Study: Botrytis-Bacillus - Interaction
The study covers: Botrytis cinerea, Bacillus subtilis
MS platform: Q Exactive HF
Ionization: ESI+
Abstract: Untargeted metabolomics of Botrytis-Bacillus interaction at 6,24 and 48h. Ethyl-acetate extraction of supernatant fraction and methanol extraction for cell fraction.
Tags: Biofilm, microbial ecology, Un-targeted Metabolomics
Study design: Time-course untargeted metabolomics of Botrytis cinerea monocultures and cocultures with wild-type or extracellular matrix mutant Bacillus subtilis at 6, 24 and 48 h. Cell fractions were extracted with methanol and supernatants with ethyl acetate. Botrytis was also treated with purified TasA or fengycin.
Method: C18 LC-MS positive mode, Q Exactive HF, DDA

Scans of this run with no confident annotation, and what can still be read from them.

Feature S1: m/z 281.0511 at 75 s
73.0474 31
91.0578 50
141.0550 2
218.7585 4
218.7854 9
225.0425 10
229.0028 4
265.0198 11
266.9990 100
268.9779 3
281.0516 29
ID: Reads as siloxane background ion. Estimated probability 0.95.

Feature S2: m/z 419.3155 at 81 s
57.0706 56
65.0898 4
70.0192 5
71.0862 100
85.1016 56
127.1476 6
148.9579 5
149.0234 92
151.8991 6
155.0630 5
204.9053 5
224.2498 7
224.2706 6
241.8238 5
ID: Likely formula C26H42O4 ([M+H]+, ion C26H43O4+). Class: Benzene and substituted derivatives. Estimated probability 0.96.
Candidates for C26H42O4 [M+H]+, with the chance of each: Diisononyl phthalate, CC(C)CCCCCCOC(=O)c1ccccc1C(=O)OCCCCCCC(C)C (30%); Bis(3,5,5-trimethylhexyl) phthalate, CC(CCOC(=O)c1ccccc1C(=O)OCCC(C)CC(C)(C)C)CC(C)(C)C (5%); bis(2,4-dimethylheptyl) benzene-1,2-dicarboxylate, CCCC(C)CC(C)COC(=O)c1ccccc1C(=O)OCC(C)CC(C)CCC (3%); other (62%)
Assigned peaks: 57.0706: C4H9+; 71.0862: C5H11+; 85.1016: C6H13+; 127.1476: C9H19+; 149.0234: C8H5O3+

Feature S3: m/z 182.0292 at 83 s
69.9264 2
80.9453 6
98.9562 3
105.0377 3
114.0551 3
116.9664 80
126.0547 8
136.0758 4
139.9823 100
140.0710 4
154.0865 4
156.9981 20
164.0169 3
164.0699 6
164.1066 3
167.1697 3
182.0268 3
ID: Reads as inorganic or metal-containing ion. Estimated probability 0.80.

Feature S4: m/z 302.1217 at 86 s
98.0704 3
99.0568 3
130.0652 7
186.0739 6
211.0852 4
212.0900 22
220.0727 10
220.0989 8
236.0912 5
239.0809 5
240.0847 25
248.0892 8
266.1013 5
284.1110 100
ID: Composition C16H17N2O4+; not identified further. What was isolated is the M+1 isotope of that ion.

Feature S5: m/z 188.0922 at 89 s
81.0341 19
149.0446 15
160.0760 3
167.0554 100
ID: Reads as siloxane background ion. Estimated probability 0.95.

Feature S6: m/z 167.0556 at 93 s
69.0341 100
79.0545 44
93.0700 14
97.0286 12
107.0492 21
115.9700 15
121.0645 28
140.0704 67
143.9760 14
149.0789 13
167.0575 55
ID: Reads as inorganic or metal-containing ion. This scan alone may not settle the call. Estimated probability 0.78.

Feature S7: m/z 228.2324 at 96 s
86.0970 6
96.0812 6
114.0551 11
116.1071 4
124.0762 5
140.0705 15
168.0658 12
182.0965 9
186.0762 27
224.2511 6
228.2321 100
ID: Composition C14H30NO+; not identified further. This scan alone may not settle the call.

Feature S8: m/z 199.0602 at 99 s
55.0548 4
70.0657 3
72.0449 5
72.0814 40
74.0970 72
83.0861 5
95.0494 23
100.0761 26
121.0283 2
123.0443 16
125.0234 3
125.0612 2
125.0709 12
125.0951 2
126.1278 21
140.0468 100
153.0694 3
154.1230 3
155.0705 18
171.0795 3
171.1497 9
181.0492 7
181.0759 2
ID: Composition C9H11O5+; not identified further. This scan alone may not settle the call.

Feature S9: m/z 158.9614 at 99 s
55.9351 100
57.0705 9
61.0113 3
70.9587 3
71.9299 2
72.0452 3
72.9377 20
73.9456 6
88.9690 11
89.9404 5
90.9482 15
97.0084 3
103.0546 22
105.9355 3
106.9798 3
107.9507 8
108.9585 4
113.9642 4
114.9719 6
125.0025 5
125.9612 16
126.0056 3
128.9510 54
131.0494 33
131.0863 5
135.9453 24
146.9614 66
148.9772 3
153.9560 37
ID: Reads as inorganic or metal-containing ion. Estimated probability 0.80.

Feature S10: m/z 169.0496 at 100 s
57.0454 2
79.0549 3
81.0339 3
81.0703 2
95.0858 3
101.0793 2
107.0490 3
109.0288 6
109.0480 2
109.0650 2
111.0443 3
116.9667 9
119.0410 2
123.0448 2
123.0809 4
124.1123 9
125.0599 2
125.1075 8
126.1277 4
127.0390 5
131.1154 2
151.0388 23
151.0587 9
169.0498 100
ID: Likely formula C8H8O4 ([M+H]+, ion C8H9O4+).

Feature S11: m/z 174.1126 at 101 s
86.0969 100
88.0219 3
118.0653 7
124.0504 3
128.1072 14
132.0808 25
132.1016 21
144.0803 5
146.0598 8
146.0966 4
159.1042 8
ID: Tentatively N-acetyl-l-leucine, CC(=O)NC(CC(C)C)C(=O)O or a related isomer (C8H15NO3, [M+H]+). Class: Carboxylic acids and derivatives. Estimated probability 0.57.
Candidates for C8H15NO3 [M+H]+, with the chance of each: N-acetyl-l-leucine, CC(=O)NC(CC(C)C)C(=O)O (57%); N-Acetyl-allo-isoleucine, CCC(C)C(NC(C)=O)C(=O)O (6%); other (37%)
Assigned peaks: 86.0969: C5H12N+; 128.1072: C7H14NO+; 132.1016: C6H14NO2+

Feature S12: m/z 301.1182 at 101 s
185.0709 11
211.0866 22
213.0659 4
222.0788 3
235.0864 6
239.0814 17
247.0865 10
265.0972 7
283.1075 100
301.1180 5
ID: Tentatively 3,4,5-trihydroxy-1-(9H-pyrido[3,4-b]indol-1-yl)pentan-1-one, O=C(CC(O)C(O)CO)c1nccc2c1[nH]c1ccccc12 (C16H16N2O4, [M+H]+). Class: Harmala alkaloids. Estimated probability 0.64.
Candidates for C16H16N2O4 [M+H]+, with the chance of each: 3,4,5-trihydroxy-1-(9H-pyrido[3,4-b]indol-1-yl)pentan-1-one, O=C(CC(O)C(O)CO)c1nccc2c1[nH]c1ccccc12 (64%); 3,4,5-trihydroxy-2-(9H-pyrido[3,4-b]indol-1-yl)pentanal, O=CC(c1nccc2c1[nH]c1ccccc12)C(O)C(O)CO (3%); other (33%)
Assigned peaks: 185.0709: C11H9N2O+; 211.0866: C13H11N2O+; 213.0659: C12H9N2O2+; 235.0864: C15H11N2O+; 239.0814: C14H11N2O2+; 247.0865: C16H11N2O+; 265.0972: C16H13N2O2+; 283.1075: C16H15N2O3+; 301.1180: C16H17N2O4+ precursor

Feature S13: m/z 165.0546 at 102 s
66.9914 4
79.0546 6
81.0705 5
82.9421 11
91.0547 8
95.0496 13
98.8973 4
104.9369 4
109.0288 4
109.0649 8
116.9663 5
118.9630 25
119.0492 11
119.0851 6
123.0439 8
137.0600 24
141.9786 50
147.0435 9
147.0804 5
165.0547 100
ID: Composition C9H9O3+; not identified further.

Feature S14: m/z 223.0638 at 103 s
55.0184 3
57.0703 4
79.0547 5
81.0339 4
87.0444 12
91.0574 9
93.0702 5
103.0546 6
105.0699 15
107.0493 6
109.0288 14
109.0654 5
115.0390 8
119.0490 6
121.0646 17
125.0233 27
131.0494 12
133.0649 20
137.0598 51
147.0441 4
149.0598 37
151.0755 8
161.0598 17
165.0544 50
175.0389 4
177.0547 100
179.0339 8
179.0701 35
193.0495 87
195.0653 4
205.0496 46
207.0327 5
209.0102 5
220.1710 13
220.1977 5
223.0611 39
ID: Reads as calcium adduct ion (CaC10H15O3+). Estimated probability 0.51.

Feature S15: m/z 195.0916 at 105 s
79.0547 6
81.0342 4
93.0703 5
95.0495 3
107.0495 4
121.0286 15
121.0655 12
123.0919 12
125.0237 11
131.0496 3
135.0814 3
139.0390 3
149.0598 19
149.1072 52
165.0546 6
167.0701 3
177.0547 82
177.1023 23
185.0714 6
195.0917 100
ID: Tentative composition C13H11N2+. Another ion of the same compound would help confirm this. Some main peaks are unassigned, so the spectrum may be mixed.

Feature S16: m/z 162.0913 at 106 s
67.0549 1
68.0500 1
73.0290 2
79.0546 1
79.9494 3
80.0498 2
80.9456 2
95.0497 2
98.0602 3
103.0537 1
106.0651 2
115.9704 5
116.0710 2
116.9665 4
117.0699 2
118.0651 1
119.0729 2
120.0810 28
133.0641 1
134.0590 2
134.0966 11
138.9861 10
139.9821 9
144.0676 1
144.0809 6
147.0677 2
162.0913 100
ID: Tentative composition C10H12NO+. Estimated probability 0.69.
Assigned peaks: 67.0549: C5H7+; 68.0500: C4H6N+; 80.0498: C5H6N+; 95.0497: C6H7O+; 98.0602: C5H8NO+; 106.0651: C7H8N+; 117.0699: C9H9+; 120.0810: C8H10N+; 134.0966: C9H12N+; 144.0809: C10H10N+; 162.0913: C10H12NO+ precursor
